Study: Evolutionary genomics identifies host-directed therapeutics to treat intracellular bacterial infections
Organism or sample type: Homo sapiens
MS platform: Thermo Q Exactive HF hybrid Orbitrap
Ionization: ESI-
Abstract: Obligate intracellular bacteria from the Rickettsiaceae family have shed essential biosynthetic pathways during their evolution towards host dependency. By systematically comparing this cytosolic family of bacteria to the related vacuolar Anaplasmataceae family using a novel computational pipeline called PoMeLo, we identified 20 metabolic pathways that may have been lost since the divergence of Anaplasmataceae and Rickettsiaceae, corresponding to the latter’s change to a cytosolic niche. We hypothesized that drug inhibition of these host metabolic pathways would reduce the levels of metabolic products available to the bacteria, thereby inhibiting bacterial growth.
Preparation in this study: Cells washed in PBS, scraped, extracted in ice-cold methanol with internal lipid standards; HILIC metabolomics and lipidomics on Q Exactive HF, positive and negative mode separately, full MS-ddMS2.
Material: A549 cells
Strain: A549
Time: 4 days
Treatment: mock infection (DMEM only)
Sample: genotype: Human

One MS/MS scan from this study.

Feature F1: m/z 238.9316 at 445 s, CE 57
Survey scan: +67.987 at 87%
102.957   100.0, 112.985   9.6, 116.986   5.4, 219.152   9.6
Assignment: Likely salt cluster ion: C3H3O6ClNa3-.
